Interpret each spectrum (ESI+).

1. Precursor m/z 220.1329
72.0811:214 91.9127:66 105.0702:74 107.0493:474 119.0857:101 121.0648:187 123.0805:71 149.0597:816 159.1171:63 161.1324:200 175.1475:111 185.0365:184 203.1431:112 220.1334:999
Ion C13H18NO2+, likely [M+H]+ of C13H17NO2; structure open. This scan alone may not settle the call. tR 3.4 min.
Annotated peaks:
- 220.1334 C13H18NO2+ precursor
- 161.1324 C12H17+ loss of CHNO2
- 159.1171 C12H15+ loss of CH3NO2
- 149.0597 C9H9O2+ loss of C4H9N
- 123.0805 C8H11O+ loss of C5H7NO
- 121.0648 C8H9O+ loss of C5H9NO
- 119.0857 C9H11+
- 107.0493 C7H7O+
- 105.0702 C8H9+
- 72.0811 C4H10N+

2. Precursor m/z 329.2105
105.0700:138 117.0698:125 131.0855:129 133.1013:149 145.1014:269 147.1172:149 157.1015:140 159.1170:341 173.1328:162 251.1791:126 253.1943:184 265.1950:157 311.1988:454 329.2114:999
The ion is C21H29O3+. tR 3.4 min.
Annotated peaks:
- 329.2114 C21H29O3+ precursor
- 265.1950 C20H25+ loss of CH2O2 + H2O
- 253.1943 C19H25+ loss of C2H4O3
- 251.1791 C19H23+ loss of C2H6O3
- 173.1328 C13H17+
- 159.1170 C12H15+
- 157.1015 C12H13+
- 147.1172 C11H15+
- 145.1014 C11H13+
- 133.1013 C10H13+
- 131.0855 C10H11+
- 117.0698 C9H9+
- 105.0700 C8H9+

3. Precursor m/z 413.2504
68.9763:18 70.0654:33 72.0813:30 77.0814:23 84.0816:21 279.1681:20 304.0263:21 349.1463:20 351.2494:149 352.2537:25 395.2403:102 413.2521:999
Losses from the precursor: H2O to 395.2403. Low-mass fragments fit 72.0813 C4H10N+, 70.0654 C4H8N+. Possible markers: 70.0654 (proline immonium). No formula scored well. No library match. tR 3.4 min.

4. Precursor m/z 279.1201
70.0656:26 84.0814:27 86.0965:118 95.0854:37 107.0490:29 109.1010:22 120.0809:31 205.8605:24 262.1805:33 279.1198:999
Low-mass fragments fit 120.0809 C8H10N+, 109.1010 C8H13+, 107.0490 C7H7O+, 95.0854 C7H11+, 86.0965 C5H12N+, 84.0814 C5H10N+, 70.0656 C4H8N+. Possible markers: 120.0809 (phenylalanine immonium), 86.0965 (leucine or isoleucine immonium), 84.0814 (lysine or pipecolate immonium). No formula scored well. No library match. tR 3.5 min.

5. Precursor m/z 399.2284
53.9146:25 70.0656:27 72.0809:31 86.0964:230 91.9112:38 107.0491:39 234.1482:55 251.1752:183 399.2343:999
Low-mass fragments fit 107.0491 C7H7O+, 86.0964 C5H12N+, 72.0809 C4H10N+, 70.0656 C4H8N+. Possible markers: 86.0964 (leucine or isoleucine immonium). Candidate ion formulas, none certain: C23H31N2O4+, score 0.27. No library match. tR 3.6 min.

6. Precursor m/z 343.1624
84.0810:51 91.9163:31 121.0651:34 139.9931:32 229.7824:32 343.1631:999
Tentative composition C17H24N2NaO4+. tR 3.7 min.

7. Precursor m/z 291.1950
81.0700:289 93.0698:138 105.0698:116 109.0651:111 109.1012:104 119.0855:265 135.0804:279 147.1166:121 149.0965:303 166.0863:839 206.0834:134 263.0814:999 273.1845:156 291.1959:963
The ion is C18H27O3+. tR 3.8 min.
Annotated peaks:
- 291.1959 C18H27O3+ precursor
- 273.1845 C18H25O2+ loss of H2O
- 149.0965 C10H13O+
- 147.1166 C11H15+
- 135.0804 C9H11O+
- 119.0855 C9H11+
- 109.1012 C8H13+
- 109.0651 C7H9O+
- 105.0698 C8H9+
- 93.0698 C7H9+
- 81.0700 C6H9+

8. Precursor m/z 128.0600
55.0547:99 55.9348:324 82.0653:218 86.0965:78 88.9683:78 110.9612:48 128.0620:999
Low-mass fragments fit 82.0653 C5H8N+, 55.0547 C4H7+. No formula scored well. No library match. tR 3.8 min.

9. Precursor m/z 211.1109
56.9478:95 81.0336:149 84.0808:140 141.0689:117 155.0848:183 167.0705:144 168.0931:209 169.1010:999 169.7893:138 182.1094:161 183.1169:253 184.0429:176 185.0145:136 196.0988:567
Losses from the precursor: CO to 183.1169, C2H2O to 169.1010. Low-mass fragments fit 169.1010 C13H13+, 81.0336 C5H5O+. No formula scored well. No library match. tR 3.8 min.

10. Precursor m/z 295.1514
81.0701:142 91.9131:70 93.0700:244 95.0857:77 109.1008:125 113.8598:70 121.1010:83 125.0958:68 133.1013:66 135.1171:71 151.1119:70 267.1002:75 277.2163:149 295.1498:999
Low-mass fragments fit 151.1119 C10H15O+, 135.1171 C10H15+, 133.1013 C10H13+, 121.1010 C9H13+, 109.1008 C8H13+, 95.0857 C7H11+, 93.0700 C7H9+, 81.0701 C6H9+. No formula scored well. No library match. tR 4.0 min.

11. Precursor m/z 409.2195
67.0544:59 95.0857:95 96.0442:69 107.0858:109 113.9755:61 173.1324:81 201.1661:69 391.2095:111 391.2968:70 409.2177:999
Tentative composition C20H34NaO7+. This scan alone may not settle the call. tR 4.0 min.
Annotated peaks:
- 409.2177 C20H34NaO7+ precursor
- 391.2095 C20H32NaO6+ loss of H2O
- 173.1324 C13H17+
- 107.0858 C8H11+
- 95.0857 C7H11+
- 67.0544 C5H7+

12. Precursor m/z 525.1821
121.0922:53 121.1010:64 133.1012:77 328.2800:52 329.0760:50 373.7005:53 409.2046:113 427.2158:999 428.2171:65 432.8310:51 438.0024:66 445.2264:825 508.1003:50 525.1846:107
Losses from the precursor: SO3 to 445.2264. Low-mass fragments fit 133.1012 C10H13+, 121.1010 C9H13+. No formula scored well. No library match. tR 4.1 min.

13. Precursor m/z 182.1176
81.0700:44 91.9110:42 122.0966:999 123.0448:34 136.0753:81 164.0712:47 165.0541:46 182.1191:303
Ion C10H16NO2+, likely [M+H]+ of C10H15NO2; structure open. tR 4.1 min.
Annotated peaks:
- 182.1191 C10H16NO2+ precursor
- 136.0753 C8H10NO+ loss of C2H6O
- 122.0966 C8H12N+ loss of C2H4O2
- 81.0700 C6H9+

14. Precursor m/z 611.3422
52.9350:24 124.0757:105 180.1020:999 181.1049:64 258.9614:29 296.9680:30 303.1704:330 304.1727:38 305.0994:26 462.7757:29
Tentative composition C33H47N4O7+. Class: Tetrapyrroles and derivatives. tR 4.2 min.
Annotated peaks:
- 303.1704 C17H23N2O3+
- 180.1020 C10H14NO2+
- 124.0757 C7H10NO+

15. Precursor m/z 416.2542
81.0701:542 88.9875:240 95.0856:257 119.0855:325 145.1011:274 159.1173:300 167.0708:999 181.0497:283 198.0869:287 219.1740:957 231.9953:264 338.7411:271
Ion C23H34N3O4+, likely [M+H]+ of C23H33N3O4; structure open. This scan alone may not settle the call. tR 4.2 min.
Possible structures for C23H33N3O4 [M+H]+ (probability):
- CC(=O)NC(Cc1cncn1Cc1cc(C(C)(C)C)c(O)c(C(C)(C)C)c1)C(=O)O (in silico): 0.08
- CC(=O)NC(Cc1cn(Cc2cc(C(C)(C)C)c(O)c(C(C)(C)C)c2)cn1)C(=O)O (in silico): 0.03
- other: 0.89
Annotated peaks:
- 219.1740 C15H23O+
- 198.0869 C8H12N3O3+
- 181.0497 C9H9O4+
- 167.0708 C9H11O3+
- 159.1173 C12H15+
- 145.1011 C11H13+
- 119.0855 C9H11+
- 95.0856 C7H11+
- 88.9875 C2HO4+
- 81.0701 C6H9+

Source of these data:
Source: Mus musculus
Mass spectrometer: Q Exactive
Method: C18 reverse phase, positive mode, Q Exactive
Social defeat: SHC
Setting: normal light:dark cycle
Material: feces
Treatment: vehicle (borate-buffered saline)
Time: day 48
Latitude and longitude as deposited: 40.10 N, 107.25 W
Strain: C57BL/6N
Project: ONR Primary - Stool
Accession: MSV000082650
